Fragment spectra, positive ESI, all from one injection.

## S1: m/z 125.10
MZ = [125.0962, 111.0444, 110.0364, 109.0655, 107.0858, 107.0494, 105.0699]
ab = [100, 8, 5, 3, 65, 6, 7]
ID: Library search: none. Formula: undetermined. Retention 48 s.

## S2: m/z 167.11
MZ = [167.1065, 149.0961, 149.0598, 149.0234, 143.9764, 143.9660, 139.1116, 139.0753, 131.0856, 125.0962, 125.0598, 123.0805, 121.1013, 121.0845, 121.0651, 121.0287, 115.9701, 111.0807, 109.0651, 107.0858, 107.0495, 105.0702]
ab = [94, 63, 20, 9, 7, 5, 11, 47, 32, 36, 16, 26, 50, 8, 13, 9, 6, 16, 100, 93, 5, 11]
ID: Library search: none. Formula: undetermined. Retention 48 s.

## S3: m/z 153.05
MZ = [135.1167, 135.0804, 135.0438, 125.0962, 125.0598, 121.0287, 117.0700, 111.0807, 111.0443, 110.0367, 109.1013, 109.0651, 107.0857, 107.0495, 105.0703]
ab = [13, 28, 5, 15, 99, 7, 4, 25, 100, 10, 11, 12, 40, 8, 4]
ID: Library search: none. Formula: undetermined. Retention 44 s.

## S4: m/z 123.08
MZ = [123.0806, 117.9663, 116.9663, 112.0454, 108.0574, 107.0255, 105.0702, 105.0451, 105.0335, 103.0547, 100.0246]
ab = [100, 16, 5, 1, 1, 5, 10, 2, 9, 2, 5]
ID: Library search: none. Formula: undetermined. Low-mass fragments fit 105.0702 C8H9+. Retention 54 s.

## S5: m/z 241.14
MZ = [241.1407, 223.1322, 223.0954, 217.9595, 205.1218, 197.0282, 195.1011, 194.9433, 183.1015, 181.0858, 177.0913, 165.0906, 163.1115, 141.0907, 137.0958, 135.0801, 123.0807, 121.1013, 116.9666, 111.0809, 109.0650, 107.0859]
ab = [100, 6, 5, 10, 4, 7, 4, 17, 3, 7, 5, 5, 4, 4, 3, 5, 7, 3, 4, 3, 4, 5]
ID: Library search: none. Formula: undetermined. Retention 53 s.

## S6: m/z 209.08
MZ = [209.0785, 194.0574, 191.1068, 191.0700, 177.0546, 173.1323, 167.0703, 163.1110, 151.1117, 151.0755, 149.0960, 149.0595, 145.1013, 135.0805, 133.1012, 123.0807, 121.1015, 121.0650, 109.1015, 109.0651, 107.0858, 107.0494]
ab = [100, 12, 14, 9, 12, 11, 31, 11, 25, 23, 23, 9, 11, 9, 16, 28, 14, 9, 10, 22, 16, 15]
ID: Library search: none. Formula: undetermined. Low-mass fragments fit 149.0960 C10H13O+, 135.0805 C9H11O+, 133.1012 C10H13+, 123.0807 C8H11O+, 121.0650 C8H9O+, 109.1015 C8H13+, 109.0651 C7H9O+, 107.0858 C8H11+, 107.0494 C7H7O+. Retention 44 s.

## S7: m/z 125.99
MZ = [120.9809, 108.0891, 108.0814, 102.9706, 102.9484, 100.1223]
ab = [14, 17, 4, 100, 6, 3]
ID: Likely inorganic or metal-containing ion. Confidence 0.80. Retention 49 s.

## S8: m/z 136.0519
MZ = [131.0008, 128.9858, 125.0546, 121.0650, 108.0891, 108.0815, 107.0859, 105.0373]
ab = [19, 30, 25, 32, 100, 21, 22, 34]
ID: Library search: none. Formula: undetermined. Retention 52 s.

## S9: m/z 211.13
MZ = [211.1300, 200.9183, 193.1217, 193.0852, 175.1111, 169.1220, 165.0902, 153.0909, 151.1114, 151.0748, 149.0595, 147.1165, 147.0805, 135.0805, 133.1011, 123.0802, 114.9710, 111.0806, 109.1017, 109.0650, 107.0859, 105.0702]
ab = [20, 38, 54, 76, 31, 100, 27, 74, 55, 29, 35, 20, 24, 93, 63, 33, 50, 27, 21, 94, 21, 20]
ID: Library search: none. Formula: undetermined. Low-mass fragments fit 135.0805 C9H11O+. Retention 49 s.

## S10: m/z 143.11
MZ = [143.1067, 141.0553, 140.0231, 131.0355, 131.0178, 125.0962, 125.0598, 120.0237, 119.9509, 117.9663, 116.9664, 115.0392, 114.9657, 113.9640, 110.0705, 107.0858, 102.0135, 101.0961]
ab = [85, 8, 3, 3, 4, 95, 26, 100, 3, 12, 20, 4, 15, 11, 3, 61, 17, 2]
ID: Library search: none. Formula: undetermined. Retention 48 s.

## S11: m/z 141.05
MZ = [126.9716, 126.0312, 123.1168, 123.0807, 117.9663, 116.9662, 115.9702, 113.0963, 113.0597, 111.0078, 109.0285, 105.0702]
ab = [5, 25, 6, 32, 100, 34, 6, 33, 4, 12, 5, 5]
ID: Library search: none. Formula: undetermined. Retention 53 s.

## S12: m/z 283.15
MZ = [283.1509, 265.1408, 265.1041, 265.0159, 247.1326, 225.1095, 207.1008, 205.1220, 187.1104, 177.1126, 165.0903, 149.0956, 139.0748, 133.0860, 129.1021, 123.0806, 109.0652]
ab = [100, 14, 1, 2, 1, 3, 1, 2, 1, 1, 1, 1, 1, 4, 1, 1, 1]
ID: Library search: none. Formula: undetermined. Low-mass fragments fit 133.0860 C6H13O3+. Retention 53 s.

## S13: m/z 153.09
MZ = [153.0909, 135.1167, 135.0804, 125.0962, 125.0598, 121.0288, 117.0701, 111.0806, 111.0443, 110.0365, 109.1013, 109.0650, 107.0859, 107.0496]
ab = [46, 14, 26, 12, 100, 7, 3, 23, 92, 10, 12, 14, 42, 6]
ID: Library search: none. Formula: undetermined. Low-mass fragments fit 135.0804 C9H11O+, 125.0962 C8H13O+, 125.0598 C7H9O2+, 111.0806 C7H11O+, 111.0443 C6H7O2+, 109.1013 C8H13+, 109.0650 C7H9O+, 107.0859 C8H11+, 107.0496 C7H7O+. Retention 50 s.

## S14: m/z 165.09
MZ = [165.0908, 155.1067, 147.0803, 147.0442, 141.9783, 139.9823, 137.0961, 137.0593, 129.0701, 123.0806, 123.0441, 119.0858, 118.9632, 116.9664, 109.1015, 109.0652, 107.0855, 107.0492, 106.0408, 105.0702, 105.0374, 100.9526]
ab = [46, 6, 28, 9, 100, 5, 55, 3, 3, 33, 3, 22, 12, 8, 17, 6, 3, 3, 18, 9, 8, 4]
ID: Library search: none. Formula: undetermined. Low-mass fragments fit 137.0961 C9H13O+, 123.0806 C8H11O+, 119.0858 C9H11+, 109.1015 C8H13+, 109.0652 C7H9O+, 105.0702 C8H9+. Retention 48 s.

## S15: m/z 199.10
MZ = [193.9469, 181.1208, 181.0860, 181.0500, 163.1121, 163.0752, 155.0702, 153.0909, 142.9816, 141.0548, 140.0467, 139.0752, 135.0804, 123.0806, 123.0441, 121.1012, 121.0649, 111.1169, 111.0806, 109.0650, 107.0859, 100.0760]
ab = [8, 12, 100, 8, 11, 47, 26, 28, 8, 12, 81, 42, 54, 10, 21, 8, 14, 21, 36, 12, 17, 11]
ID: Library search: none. Formula: undetermined. Low-mass fragments fit 111.1169 C8H15+, 107.0859 C8H11+. Retention 54 s.

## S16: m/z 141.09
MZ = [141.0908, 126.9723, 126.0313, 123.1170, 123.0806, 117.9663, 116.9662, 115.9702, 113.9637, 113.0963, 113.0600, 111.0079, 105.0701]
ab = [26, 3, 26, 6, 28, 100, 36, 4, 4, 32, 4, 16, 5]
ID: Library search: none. Formula: undetermined. Low-mass fragments fit 123.0806 C8H11O+, 113.0963 C7H13O+. Retention 54 s.

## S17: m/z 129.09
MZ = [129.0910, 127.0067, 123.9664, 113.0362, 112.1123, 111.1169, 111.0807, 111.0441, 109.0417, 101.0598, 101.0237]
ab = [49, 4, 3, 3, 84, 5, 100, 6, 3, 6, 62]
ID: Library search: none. Formula: undetermined. Low-mass fragments fit 111.0807 C7H11O+, 101.0598 C5H9O2+. Retention 49 s.

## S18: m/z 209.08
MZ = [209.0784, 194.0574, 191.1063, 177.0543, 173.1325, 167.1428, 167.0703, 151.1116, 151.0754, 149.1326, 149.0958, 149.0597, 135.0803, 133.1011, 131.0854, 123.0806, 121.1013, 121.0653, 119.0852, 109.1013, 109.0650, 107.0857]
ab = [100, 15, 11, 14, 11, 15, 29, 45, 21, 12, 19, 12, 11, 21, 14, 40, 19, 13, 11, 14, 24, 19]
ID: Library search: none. Formula: undetermined. Low-mass fragments fit 149.0958 C10H13O+, 135.0803 C9H11O+, 133.1011 C10H13+, 131.0854 C10H11+, 123.0806 C8H11O+, 121.0653 C8H9O+, 119.0852 C9H11+, 109.1013 C8H13+, 109.0650 C7H9O+, 107.0857 C8H11+. Retention 50 s.

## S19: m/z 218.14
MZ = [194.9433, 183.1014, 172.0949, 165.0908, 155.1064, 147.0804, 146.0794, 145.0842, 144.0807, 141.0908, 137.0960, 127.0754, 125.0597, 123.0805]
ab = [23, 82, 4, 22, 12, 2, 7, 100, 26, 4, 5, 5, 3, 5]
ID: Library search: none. Formula: undetermined. Low-mass fragments fit 155.1064 C9H15O2+, 144.0807 C10H10N+. Retention 50 s.

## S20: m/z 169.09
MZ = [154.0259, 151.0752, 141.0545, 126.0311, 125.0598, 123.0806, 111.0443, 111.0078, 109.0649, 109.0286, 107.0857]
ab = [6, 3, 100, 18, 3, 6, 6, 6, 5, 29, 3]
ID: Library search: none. Formula: undetermined. Retention 49 s.

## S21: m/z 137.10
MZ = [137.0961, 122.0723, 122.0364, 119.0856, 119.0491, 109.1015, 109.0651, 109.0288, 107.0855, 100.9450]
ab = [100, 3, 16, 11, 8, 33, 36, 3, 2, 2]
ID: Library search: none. Formula: undetermined. Retention 44 s.

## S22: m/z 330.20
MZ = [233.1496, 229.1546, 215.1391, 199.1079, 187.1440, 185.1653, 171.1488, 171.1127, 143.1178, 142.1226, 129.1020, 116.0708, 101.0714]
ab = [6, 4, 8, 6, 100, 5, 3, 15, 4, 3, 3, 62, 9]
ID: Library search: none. Formula: undetermined. Low-mass fragments fit 116.0708 C5H10NO2+, 101.0714 C4H9N2O+. Retention 46 s.

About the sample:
Organisms in the study include: Homo sapiens, Felis catus
Instrument: qExactive
This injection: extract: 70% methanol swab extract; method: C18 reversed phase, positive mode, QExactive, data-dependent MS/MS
Dataset: Fermentation Festival Samples GNPS
